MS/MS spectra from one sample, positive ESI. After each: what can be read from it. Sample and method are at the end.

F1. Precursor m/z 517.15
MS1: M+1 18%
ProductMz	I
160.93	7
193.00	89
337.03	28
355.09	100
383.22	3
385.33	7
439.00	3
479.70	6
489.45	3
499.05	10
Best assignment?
Best ion formula, uncertain: C20H30NaO14+. This spectrum alone may not be enough to confirm it. Elutes at 44.6 min. Energy setting: 35.

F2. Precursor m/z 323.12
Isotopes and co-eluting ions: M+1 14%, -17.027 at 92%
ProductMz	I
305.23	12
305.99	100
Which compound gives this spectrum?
Best ion formula, uncertain: C15H19N2O6+. This spectrum alone may not be enough to confirm it. Elutes at 46.0 min. Energy setting: 35.

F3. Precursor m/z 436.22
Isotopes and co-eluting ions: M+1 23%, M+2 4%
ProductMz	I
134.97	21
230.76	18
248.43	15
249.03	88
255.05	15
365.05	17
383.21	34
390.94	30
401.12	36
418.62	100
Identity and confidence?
Best ion formula, uncertain: C19H34NO10+. This spectrum alone may not be enough to confirm it. Elutes at 46.5 min. Energy setting: 35.

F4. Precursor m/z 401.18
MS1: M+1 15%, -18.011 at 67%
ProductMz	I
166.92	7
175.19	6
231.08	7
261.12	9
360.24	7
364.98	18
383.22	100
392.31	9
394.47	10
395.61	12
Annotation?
Best ion formula, uncertain: C19H29O9+. This spectrum alone may not be enough to confirm it. Elutes at 46.5 min. Energy setting: 35.

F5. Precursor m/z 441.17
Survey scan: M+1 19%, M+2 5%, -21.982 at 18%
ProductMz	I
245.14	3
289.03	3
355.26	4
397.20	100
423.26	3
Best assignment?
Best ion formula, uncertain: C19H30NaO10+. This spectrum alone may not be enough to confirm it. Elutes at 46.6 min. Energy setting: 35.

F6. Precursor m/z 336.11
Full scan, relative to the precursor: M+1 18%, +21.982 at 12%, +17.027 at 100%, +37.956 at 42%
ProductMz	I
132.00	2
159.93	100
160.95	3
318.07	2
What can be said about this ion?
Best ion formula, uncertain: C16H18NO7+. This spectrum alone may not be enough to confirm it. Elutes at 47.0 min. Energy setting: 35.

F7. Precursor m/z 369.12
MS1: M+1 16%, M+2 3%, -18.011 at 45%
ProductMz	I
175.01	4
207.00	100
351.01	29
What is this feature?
Best ion formula, uncertain: C17H21O9+. This spectrum alone may not be enough to confirm it. Elutes at 47.4 min. Energy setting: 35.

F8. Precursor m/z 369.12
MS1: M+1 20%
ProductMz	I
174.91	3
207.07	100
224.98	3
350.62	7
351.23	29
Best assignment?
Best ion formula, uncertain: C17H21O9+. This spectrum alone may not be enough to confirm it. Elutes at 48.6 min. Energy setting: 35.

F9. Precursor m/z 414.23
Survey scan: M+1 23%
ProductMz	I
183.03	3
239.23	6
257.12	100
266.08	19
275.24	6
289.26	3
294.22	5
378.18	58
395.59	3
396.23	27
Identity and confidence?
Best ion formula, uncertain: C21H36NO5S+. This spectrum alone may not be enough to confirm it. Elutes at 49.6 min. Energy setting: 35.

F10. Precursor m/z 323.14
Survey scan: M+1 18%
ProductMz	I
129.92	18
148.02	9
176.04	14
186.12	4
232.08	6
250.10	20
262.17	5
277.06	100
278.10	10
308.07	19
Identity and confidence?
Best ion formula, uncertain: C19H19N2O3+. This spectrum alone may not be enough to confirm it. Elutes at 50.0 min. Energy setting: 35.

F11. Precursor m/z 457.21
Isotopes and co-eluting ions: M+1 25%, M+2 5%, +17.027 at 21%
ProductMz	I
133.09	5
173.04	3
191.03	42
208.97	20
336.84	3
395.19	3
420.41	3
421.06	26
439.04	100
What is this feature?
Best ion formula, uncertain: C22H33O10+. This spectrum alone may not be enough to confirm it. Elutes at 50.4 min. Energy setting: 35.

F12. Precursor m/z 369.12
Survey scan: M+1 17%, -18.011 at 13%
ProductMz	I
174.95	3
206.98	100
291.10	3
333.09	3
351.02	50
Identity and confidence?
Best ion formula, uncertain: C17H21O9+. This spectrum alone may not be enough to confirm it. Elutes at 51.8 min. Energy setting: 35.

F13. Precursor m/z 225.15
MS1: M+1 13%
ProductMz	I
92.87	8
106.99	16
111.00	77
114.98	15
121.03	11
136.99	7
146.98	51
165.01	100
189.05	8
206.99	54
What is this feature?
Best ion formula, uncertain: C13H21O3+. This spectrum alone may not be enough to confirm it. Elutes at 51.8 min. Energy setting: 35.

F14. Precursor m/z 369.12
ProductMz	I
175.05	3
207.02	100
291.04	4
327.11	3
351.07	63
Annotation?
Best ion formula, uncertain: C17H21O9+. This spectrum alone may not be enough to confirm it. Elutes at 52.9 min. Energy setting: 35.

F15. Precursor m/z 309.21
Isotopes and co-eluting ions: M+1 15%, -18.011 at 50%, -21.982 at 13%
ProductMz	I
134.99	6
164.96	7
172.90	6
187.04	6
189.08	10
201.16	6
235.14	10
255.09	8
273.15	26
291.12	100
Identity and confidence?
Best ion formula, uncertain: C18H29O4+. This spectrum alone may not be enough to confirm it. Elutes at 54.7 min. Energy setting: 35.

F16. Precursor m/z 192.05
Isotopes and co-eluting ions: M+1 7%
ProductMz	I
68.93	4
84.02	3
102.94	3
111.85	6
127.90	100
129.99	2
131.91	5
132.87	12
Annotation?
Best ion formula, uncertain: C7H14NOS2+. This spectrum alone may not be enough to confirm it. Elutes at 55.4 min. Energy setting: 35.

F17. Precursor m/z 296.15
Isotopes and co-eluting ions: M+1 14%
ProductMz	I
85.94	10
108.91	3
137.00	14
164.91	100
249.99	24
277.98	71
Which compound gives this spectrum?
Best ion formula, uncertain: C15H22NO5+. This spectrum alone may not be enough to confirm it. Elutes at 56.0 min. Energy setting: 35.

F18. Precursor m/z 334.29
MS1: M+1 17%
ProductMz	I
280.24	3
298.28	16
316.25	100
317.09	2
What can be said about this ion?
Best ion formula, uncertain: C18H40NO4+. This spectrum alone may not be enough to confirm it. Elutes at 58.2 min. Energy setting: 35.

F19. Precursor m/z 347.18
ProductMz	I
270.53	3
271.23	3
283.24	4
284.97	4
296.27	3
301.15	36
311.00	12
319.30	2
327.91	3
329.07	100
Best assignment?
Best ion formula, uncertain: C20H27O5+. This spectrum alone may not be enough to confirm it. Elutes at 58.9 min. Energy setting: 35.

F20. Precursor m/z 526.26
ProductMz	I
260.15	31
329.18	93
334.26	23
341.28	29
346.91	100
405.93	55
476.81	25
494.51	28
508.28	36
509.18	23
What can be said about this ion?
Best ion formula, uncertain: C26H40NO10+. This spectrum alone may not be enough to confirm it. Elutes at 58.9 min. Energy setting: 35.

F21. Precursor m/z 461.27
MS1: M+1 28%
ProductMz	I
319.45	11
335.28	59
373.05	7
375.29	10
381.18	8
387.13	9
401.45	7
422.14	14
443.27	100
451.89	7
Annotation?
Best ion formula, uncertain: C23H42O7P+. This spectrum alone may not be enough to confirm it. Elutes at 62.1 min. Energy setting: 35.

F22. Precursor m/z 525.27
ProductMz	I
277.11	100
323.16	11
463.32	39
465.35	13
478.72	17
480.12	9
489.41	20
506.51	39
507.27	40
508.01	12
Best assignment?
Best ion formula, uncertain: C23H37N6O8+. This spectrum alone may not be enough to confirm it. Elutes at 63.7 min. Energy setting: 35.

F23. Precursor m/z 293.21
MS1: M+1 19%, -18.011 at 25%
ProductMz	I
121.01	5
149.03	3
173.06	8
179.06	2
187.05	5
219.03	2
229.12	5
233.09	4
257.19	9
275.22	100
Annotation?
Best ion formula, uncertain: C18H29O3+. This spectrum alone may not be enough to confirm it. Elutes at 65.8 min. Energy setting: 35.

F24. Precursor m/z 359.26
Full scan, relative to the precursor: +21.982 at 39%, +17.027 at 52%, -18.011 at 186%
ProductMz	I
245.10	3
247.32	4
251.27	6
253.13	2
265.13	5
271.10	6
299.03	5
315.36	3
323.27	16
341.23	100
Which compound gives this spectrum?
Best ion formula, uncertain: C23H35O3+. This spectrum alone may not be enough to confirm it. Elutes at 66.5 min. Energy setting: 35.

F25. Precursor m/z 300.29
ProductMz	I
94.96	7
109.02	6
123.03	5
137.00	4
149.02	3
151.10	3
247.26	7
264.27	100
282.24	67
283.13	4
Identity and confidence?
Best ion formula, uncertain: C18H38NO2+. This spectrum alone may not be enough to confirm it. Elutes at 66.8 min. Energy setting: 35.

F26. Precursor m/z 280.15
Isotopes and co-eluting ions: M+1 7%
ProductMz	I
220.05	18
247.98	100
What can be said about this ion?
Best ion formula, uncertain: C15H22NO4+. This spectrum alone may not be enough to confirm it. Elutes at 69.6 min. Energy setting: 35.

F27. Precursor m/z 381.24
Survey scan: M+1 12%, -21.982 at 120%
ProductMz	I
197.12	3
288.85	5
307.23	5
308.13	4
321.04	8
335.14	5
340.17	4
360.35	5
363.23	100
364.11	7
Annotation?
Best ion formula, uncertain: C25H33O3+. This spectrum alone may not be enough to confirm it. Estimated probability 0.75. Elutes at 71.1 min. Energy setting: 35.

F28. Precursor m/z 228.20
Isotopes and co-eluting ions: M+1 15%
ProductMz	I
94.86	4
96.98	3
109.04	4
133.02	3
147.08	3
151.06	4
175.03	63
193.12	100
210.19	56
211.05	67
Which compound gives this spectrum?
Best ion formula, uncertain: C13H26NO2+. This spectrum alone may not be enough to confirm it. Elutes at 71.3 min. Energy setting: 35.

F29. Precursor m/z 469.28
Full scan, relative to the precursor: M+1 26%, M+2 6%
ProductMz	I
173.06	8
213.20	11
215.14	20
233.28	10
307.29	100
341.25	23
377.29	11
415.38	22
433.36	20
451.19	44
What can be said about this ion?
Best ion formula, uncertain: C21H37N6O6+. This spectrum alone may not be enough to confirm it. Estimated probability 0.66. Elutes at 73.2 min. Energy setting: 35.
Ranked candidates for C21H36N6O6 [M+H]+: 0.07 CCC(C)C(NC(=O)C(Cc1cnc[nH]1)NC(=O)C(N)C(C)C)C(=O)NC(C(=O)O)C(C)O (in silico) | 0.03 CC(C)CC(NC(=O)C(Cc1cnc[nH]1)NC(=O)C(N)C(C)C)C(=O)NC(C(=O)O)C(C)O (in silico) | 0.90 something else

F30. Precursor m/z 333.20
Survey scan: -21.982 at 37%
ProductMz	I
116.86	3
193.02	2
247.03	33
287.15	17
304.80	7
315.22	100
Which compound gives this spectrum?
Best ion formula, uncertain: C20H29O4+. This spectrum alone may not be enough to confirm it. Elutes at 74.6 min. Energy setting: 35.

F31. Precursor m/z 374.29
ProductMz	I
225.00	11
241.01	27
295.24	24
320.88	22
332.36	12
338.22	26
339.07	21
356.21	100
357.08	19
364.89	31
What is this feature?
Best ion formula, uncertain: C20H40NO5+. This spectrum alone may not be enough to confirm it. Elutes at 74.7 min. Energy setting: 35.

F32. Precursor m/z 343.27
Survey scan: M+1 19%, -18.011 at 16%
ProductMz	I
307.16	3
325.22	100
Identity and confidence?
Best ion formula, uncertain: C20H39O2S+. This spectrum alone may not be enough to confirm it. Elutes at 80.3 min. Energy setting: 35.

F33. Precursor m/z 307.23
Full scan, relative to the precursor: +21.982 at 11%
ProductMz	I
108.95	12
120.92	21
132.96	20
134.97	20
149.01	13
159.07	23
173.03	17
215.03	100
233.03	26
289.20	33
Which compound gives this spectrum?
Best ion formula, uncertain: C19H31O3+. This spectrum alone may not be enough to confirm it. Elutes at 83.5 min. Energy setting: 35.

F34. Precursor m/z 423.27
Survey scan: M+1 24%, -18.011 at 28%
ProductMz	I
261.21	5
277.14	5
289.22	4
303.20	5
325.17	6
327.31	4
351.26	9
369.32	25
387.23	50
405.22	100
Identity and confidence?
Best ion formula, uncertain: C24H39O6+. This spectrum alone may not be enough to confirm it. Elutes at 84.4 min. Energy setting: 35.

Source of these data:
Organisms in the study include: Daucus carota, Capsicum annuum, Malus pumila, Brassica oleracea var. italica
Instrument: LTQ-FT (Thermo Fisher Scientific)
Run details: isolate: KDRI2022_SE62_KP005; organism: Brassica rapa var. pekinensis; tissue: shoot
Title: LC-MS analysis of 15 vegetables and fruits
